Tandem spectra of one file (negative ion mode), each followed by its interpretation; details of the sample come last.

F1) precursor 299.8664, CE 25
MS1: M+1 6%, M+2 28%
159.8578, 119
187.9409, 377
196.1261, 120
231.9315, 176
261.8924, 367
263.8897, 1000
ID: Likely inorganic or metal-containing ion. RT = 19.4 min

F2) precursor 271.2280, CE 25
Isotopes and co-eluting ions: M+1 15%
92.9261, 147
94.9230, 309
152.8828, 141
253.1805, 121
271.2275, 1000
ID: Likely inorganic or metal-containing ion. RT = 19.4 min

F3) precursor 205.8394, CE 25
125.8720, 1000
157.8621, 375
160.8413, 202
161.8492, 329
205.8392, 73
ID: Likely inorganic or metal-containing ion. RT = 19.5 min

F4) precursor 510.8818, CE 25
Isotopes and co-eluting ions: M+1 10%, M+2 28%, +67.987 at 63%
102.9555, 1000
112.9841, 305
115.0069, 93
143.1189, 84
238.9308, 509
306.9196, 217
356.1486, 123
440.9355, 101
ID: Likely inorganic or metal-containing ion. RT = 19.5 min

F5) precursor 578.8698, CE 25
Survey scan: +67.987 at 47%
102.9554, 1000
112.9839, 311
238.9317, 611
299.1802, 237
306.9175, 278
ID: Likely inorganic or metal-containing ion. RT = 19.4 min

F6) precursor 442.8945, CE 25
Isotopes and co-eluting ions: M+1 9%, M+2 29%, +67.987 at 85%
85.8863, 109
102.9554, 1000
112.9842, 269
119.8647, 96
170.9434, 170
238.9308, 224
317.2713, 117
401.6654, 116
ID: Likely inorganic or metal-containing ion. RT = 19.4 min

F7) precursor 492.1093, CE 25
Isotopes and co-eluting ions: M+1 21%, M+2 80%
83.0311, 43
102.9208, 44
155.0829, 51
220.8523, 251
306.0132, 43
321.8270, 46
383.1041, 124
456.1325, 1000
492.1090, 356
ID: Precursor loses HCl to 456.1325. RT = 19.4 min

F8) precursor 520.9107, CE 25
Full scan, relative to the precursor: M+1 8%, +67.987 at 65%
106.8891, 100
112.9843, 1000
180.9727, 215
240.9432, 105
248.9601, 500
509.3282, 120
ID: Likely inorganic or metal-containing ion. RT = 19.4 min

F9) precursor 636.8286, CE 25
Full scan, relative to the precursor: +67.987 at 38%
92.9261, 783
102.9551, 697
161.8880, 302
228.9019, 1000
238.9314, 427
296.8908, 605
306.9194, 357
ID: Likely inorganic or metal-containing ion. RT = 19.5 min

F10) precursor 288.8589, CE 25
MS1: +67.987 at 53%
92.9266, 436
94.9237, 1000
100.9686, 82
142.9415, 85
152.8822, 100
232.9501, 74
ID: Likely inorganic or metal-containing ion. RT = 19.5 min

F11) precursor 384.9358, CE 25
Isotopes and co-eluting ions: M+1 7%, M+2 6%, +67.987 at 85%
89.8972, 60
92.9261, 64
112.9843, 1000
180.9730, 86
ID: Reads as salt cluster ion (C6H6O12Na5-). A better scan would help confirm this. RT = 19.5 min

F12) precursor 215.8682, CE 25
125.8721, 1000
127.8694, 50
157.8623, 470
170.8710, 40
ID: Likely inorganic or metal-containing ion. RT = 19.5 min

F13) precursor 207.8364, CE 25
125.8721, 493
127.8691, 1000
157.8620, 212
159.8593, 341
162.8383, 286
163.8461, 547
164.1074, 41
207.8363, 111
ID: Likely inorganic or metal-containing ion. RT = 19.4 min

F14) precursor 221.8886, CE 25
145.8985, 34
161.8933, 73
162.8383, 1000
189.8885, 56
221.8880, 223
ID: Likely inorganic or metal-containing ion. RT = 19.4 min

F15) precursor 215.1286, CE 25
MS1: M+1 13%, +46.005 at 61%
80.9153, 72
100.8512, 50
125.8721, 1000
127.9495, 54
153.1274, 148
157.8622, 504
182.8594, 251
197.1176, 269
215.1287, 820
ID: Tentative composition C11H19O4-. The call may need more than this one scan. Some main peaks are unassigned, so the spectrum may be mixed. RT = 19.5 min

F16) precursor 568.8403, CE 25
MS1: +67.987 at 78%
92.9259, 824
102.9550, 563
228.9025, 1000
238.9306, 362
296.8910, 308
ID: Likely inorganic or metal-containing ion. RT = 19.5 min

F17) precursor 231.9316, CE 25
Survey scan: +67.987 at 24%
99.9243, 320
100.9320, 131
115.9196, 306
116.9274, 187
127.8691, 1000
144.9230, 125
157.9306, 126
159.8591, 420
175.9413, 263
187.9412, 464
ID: Likely inorganic or metal-containing ion. RT = 19.4 min

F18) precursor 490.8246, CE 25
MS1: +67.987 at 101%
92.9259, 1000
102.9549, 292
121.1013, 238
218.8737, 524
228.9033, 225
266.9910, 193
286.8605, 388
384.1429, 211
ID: Likely inorganic or metal-containing ion. RT = 19.4 min

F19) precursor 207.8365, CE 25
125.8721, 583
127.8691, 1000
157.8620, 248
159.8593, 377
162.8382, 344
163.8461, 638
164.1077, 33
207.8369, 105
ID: Likely inorganic or metal-containing ion. RT = 19.5 min

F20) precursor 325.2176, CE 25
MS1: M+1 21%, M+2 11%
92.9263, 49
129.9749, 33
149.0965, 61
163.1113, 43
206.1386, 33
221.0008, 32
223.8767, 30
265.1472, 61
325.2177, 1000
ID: Composition C22H29O2-; not identified further. A better scan would help confirm this. RT = 19.4 min

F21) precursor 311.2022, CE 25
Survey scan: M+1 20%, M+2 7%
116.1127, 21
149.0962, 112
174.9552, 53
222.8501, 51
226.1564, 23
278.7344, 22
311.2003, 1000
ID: Ion C21H27O2-, likely [M-H]- of C21H28O2; structure open. RT = 19.4 min

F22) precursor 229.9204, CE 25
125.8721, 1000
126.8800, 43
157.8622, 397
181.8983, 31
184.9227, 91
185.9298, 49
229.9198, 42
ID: Likely inorganic or metal-containing ion. RT = 19.5 min

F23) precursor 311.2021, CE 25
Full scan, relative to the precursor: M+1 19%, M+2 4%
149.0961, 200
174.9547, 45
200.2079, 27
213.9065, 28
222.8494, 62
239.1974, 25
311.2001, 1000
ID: Ion C21H27O2-, likely [M-H]- of C21H28O2; structure open. RT = 19.5 min

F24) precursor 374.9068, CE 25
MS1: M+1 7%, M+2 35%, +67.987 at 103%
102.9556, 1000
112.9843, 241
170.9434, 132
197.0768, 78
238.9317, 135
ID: Reads as salt cluster ion (C5H5O10ClNa5-). RT = 19.4 min

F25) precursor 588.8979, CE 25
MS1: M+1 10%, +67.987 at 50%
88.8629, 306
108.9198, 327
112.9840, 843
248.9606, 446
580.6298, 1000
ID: Likely inorganic or metal-containing ion. RT = 19.5 min

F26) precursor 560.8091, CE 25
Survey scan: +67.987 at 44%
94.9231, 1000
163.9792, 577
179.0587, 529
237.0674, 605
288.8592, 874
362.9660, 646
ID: Likely inorganic or metal-containing ion. RT = 19.5 min

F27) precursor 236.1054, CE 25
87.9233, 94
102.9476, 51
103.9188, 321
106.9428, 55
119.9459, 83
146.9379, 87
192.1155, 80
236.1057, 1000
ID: Likely inorganic or metal-containing ion. The spectrum may be mixed. RT = 19.5 min

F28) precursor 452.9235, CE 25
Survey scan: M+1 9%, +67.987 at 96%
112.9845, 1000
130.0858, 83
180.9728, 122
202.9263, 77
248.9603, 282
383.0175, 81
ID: Likely inorganic or metal-containing ion. RT = 19.4 min

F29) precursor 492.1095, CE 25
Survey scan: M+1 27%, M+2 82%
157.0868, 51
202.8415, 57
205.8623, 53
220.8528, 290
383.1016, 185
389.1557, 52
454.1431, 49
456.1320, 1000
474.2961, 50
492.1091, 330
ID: Precursor loses HCl to 456.1320. RT = 19.5 min

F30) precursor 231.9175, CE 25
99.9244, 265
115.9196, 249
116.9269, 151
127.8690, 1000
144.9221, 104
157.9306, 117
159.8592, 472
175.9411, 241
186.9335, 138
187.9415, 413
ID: Likely inorganic or metal-containing ion. The spectrum may be mixed. RT = 19.5 min

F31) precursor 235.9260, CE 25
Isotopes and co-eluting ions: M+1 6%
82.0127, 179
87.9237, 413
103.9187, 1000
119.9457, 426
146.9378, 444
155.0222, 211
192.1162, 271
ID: Likely inorganic or metal-containing ion. RT = 19.4 min

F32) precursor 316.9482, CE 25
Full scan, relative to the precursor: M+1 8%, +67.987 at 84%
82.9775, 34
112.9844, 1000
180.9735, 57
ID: Likely inorganic or metal-containing ion. RT = 19.5 min

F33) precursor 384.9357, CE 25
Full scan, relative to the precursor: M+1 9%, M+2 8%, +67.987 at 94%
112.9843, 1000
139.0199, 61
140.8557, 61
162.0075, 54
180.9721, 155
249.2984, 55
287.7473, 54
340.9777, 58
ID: Likely inorganic or metal-containing ion. RT = 19.4 min

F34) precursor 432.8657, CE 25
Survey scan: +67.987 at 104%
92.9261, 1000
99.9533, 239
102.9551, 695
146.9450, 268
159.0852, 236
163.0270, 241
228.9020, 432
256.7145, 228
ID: Likely inorganic or metal-containing ion. A better scan would help confirm this. RT = 19.4 min

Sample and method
Organism: Homo sapiens
Mass spectrometer: Thermo Q Exactive Orbitrap
Preparation in this study: Cell pellets extracted with methanol-chloroform, organic phase dried and reconstituted in 50% isopropanol/acetonitrile; reversed-phase C18 UPLC (CSH), Q Exactive Orbitrap, DDA, positive and negative modes.
Sample metadata: genotype: STBD1 knockdown (shSTBD1); strain: RCC4; method: negative ion mode; extract: methanol-chloroform lipid extraction; medium: DMEM with 10% fetal bovine serum; material: renal cancer cells
Data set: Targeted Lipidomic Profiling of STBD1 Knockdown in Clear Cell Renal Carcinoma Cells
